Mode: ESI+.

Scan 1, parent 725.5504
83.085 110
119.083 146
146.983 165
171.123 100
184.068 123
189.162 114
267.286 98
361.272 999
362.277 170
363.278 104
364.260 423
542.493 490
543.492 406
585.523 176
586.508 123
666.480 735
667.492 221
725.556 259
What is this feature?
Small ions: 83.085 C6H11+. No formula scored well. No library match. Retention 9.1 min.

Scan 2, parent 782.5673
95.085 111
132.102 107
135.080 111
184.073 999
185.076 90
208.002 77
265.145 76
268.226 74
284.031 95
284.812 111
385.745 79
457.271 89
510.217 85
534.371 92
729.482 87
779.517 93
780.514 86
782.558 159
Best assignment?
Likely the lipid PC 36:4 (C44H80NO8P, [M+H]+). Retention 9.7 min.
Peak assignments: 95.085 C7H11+ | 132.102 C6H14NO2+ | 135.080 C9H11O+ | 184.073 C5H15NO4P+ | 268.226 C16H30NO2+ | 457.271 C24H42O6P+ | 534.371 C31H53NO4P+ | 782.558 C44H81NO8P+ (precursor)

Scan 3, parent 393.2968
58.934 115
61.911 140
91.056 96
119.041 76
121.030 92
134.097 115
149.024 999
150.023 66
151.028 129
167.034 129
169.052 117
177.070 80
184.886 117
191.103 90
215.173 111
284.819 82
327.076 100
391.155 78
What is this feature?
The ion is C22H42NaO4+. A better scan would help confirm this. Retention 9.8 min.

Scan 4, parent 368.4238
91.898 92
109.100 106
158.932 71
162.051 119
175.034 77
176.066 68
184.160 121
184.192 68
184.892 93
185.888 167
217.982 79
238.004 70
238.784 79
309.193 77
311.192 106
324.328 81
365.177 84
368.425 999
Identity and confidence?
Ion formula probably C25H54N+. A better scan would help confirm this. Retention 9.9 min.

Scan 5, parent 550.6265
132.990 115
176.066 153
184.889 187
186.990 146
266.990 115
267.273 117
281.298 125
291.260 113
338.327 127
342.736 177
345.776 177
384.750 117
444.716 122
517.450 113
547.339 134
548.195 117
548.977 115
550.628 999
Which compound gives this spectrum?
Ion formula probably C38H80N+. A better scan would help confirm this. Some main peaks are unassigned, so the spectrum may be mixed. Retention 10.3 min.

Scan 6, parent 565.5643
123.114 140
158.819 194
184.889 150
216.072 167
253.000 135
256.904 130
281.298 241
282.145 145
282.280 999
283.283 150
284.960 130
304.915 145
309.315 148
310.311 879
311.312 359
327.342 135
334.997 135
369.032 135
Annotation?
The ion is C36H73N2O2+. A better scan would help confirm this. Some main peaks are unassigned, so the spectrum may be mixed. Retention 10.4 min.

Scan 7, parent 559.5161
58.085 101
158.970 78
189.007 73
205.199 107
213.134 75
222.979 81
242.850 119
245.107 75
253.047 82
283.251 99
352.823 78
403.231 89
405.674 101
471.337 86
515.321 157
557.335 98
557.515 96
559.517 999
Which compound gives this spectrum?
Ion formula probably C34H68N2NaO2+. Another ion of the same compound would help confirm this. Retention 10.5 min.

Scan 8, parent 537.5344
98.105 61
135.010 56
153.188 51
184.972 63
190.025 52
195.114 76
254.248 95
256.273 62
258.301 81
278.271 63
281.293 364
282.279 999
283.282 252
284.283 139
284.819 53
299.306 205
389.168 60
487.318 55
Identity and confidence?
Ion formula probably C34H69N2O2+. Retention 10.5 min.
Peak assignments: 254.248 C16H32NO+ | 281.293 C18H37N2+ | 282.279 C18H36NO+ | 299.306 C18H39N2O+
Structure candidates for C34H68N2O2 [M+H]+, most likely first: N-[2-(hexadecanoylamino)ethyl]hexadecanamide, CCCCCCCCCCCCCCCC(=O)NCCNC(=O)CCCCCCCCCCCCCCC: 0.29 | not listed: 0.71

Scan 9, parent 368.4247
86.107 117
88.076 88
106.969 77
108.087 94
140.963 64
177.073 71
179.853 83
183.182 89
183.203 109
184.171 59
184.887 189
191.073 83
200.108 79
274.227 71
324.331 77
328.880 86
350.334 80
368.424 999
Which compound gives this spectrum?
Ion formula probably C25H54N+. A better scan would help confirm this. Retention 10.7 min.

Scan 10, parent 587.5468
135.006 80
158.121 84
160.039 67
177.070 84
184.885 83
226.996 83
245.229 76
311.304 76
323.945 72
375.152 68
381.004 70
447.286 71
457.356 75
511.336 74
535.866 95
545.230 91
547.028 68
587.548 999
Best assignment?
Ion formula probably C36H72N2NaO2+. Another ion of the same compound would help confirm this. Retention 10.9 min.

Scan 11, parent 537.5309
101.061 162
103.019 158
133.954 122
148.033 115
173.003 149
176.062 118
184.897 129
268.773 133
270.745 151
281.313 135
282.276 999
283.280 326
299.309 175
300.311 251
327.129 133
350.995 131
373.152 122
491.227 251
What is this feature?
Ion formula probably C34H69N2O2+. A better scan would help confirm this. Some main peaks are unassigned, so the spectrum may be mixed. Retention 11.1 min.

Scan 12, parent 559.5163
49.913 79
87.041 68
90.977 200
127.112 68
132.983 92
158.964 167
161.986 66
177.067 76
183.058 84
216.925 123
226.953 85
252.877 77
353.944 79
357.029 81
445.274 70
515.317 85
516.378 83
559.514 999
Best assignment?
Ion formula probably C34H68N2NaO2+. Another ion of the same compound would help confirm this. Retention 11.1 min.

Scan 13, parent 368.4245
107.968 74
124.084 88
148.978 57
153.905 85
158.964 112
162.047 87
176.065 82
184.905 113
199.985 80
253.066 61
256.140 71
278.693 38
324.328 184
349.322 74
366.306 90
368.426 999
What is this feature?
Ion formula probably C25H54N+. A better scan would help confirm this. Retention 11.2 min.

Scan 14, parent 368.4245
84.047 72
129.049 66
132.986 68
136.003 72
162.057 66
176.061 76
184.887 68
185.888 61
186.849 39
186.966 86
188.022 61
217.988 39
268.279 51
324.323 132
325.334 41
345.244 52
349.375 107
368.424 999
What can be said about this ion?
Ion formula probably C25H54N+. A better scan would help confirm this. Retention 11.9 min.

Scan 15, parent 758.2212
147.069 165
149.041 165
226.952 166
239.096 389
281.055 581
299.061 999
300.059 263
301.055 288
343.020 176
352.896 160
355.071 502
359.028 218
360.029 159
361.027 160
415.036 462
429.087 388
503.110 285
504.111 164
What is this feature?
Likely siloxane background ion. A better scan would help confirm this. Retention 12.5 min.

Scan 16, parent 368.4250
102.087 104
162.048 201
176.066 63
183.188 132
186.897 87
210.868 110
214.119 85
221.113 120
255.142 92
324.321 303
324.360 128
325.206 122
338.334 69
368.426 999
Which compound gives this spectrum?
Ion formula probably C25H54N+. Retention 13.0 min.

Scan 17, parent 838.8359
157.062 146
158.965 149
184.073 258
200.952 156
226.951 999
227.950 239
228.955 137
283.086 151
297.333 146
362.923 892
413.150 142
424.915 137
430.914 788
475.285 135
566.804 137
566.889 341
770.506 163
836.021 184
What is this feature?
Reads as salt cluster ion (C9H8O17F12P2Na7+). A better scan would help confirm this. Retention 13.2 min.

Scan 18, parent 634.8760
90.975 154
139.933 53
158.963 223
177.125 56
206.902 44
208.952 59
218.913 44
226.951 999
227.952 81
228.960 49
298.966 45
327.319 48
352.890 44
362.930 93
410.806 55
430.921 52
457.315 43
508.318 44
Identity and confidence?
Likely inorganic or metal-containing ion. A better scan would help confirm this. Retention 13.2 min.

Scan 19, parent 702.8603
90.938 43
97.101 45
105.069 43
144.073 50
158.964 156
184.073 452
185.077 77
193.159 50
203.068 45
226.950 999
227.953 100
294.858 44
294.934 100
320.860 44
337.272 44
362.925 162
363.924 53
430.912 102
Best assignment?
Reads as salt cluster ion (C7H14O21P2Na9+). A better scan would help confirm this. Retention 13.2 min.

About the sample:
Instrument: maXis
Run type: blank
Title: CF Strains Todd Hewitt Agar
Tags: Cystic fibrosis, bacterial isolates
Repository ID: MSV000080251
